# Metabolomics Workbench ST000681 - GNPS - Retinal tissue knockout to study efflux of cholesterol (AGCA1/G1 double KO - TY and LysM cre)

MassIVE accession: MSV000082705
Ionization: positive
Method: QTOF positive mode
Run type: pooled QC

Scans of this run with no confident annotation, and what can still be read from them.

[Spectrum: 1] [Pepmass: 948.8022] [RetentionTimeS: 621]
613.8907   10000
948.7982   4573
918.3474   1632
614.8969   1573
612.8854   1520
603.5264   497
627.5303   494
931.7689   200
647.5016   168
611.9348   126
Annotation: Tentative composition C61H106NO6+. Much of the strong signal is not assigned to this ion.

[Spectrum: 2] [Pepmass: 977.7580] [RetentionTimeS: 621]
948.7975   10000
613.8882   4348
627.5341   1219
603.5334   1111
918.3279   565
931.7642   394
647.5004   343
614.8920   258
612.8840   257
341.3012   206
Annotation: Ion formula C63H102NaO6+; adduct and structure open. This ion alone may not settle the call. Much of the strong signal is not assigned to this ion.

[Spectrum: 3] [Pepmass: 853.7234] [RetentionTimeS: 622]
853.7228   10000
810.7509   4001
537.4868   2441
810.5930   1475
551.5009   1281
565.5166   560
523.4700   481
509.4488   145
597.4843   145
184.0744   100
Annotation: Tentative composition C53H98NaO6+. The call may need more than this one scan.

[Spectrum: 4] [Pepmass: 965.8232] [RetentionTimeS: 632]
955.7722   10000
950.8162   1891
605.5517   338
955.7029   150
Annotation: Ion formula C61H109N2O6+; adduct and structure open. This ion alone may not settle the call. Much of the strong signal is not assigned to this ion.

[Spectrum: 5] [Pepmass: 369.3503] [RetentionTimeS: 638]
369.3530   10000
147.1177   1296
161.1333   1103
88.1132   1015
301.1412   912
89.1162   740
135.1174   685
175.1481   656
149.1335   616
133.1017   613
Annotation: Tentative composition C27H45+. This scan alone may not settle the call.

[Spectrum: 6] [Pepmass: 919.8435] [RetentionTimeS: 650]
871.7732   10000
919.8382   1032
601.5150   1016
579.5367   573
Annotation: Ion formula C57H111N2O6+; adduct and structure open. This ion alone may not settle the call. Much of the strong signal is not assigned to this ion.

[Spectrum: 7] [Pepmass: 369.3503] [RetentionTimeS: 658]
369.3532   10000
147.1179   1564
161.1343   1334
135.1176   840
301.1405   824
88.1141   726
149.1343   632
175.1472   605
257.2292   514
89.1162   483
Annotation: Ion formula C27H45+; adduct and structure open.

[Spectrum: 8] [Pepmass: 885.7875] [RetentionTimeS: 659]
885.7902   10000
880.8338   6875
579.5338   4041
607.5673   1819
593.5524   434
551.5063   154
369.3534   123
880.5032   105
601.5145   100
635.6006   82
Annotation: Ion formula C55H106NaO6+; adduct and structure open.

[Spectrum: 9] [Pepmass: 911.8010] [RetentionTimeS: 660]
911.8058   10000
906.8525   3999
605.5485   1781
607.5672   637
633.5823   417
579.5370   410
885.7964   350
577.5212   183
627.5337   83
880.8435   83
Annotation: Ion formula C57H108NaO6+; adduct and structure open. This ion alone may not settle the call.

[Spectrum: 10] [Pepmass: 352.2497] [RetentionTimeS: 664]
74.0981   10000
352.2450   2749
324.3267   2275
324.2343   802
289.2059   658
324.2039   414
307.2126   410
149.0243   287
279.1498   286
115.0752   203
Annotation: Tentative composition C20H34NO4+. This scan alone may not settle the call. Much of the strong signal is not assigned to this ion.

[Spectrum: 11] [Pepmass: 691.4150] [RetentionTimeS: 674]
413.2667   10000 = C24H38NaO4+
301.1414   3333 = C16H22NaO4+
691.4174   3174 = C40H60NaO8+ (precursor)
Annotation: Tentative composition C40H60NaO8+.

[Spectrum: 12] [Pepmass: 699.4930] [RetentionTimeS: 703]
699.4908   10000 = C37H73NaO8P+ (precursor)
601.5170   2274 = C37H70NaO4+
579.5339   1825 = C35H72NaO4+
429.2398   70
697.2620   65
Annotation: Ion C37H73NaO8P+, likely [M+Na]+ of C37H73O8P; structure open. Class: Glycerophospholipids.

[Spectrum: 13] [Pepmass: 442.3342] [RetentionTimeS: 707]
442.3362   10000 = C21H48NO8+ (precursor)
425.3124   8701 = C21H45O8+
175.1329   1407 = C9H19O3+
233.1750   815 = C12H25O4+
357.1497   735
59.0522   662
301.1422   316
117.0918   257
291.2191   244
251.1846   229
Annotation: Likely PPG (7), CC(O)COC(C)COC(C)COC(C)COC(C)COC(C)COC(C)CO or a close isomer (C21H44O8, [M+NH4]+). Class: Organooxygen compounds.
Structure candidates for C21H44O8 [M+NH4]+, most likely first: PPG (7), CC(O)COC(C)COC(C)COC(C)COC(C)COC(C)COC(C)CO: 33%; CC(O)COCC(C)OCC(C)OCC(C)OCC(C)OCC(C)OCC(C)O: 7%; OCCCOCCCOCCCOCCCOCCCOCCCOCCCO: 6%; not listed: 54%

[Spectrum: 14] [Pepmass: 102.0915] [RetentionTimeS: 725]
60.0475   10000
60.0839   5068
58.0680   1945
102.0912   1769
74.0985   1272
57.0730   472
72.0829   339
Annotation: Tentative composition C5H12NO+.

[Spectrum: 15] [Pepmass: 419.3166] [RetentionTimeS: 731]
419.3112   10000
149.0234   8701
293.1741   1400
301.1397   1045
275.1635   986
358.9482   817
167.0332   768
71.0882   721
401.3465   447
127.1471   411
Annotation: Ranked ion formulas (unconfirmed): C26H43O4+ 0.22. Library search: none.

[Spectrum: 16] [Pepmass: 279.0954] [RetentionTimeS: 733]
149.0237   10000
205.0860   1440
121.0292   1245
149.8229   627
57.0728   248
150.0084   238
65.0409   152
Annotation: Ranked ion formulas (unconfirmed): C13H15N2O5+ 0.27. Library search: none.

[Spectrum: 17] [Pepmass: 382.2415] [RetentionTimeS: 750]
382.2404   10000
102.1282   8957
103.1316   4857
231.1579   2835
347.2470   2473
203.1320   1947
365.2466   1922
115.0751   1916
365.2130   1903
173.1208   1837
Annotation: Low-mass fragments fit 102.1282 C6H16N+. No confident formula. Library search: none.

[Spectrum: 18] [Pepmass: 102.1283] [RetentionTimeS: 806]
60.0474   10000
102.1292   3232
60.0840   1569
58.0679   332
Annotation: Tentative composition C6H16N+. Much of the strong signal is not assigned to this ion.

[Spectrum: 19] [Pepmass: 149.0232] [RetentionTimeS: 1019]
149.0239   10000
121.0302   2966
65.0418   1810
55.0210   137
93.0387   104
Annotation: Tentative composition C8H5O3+.
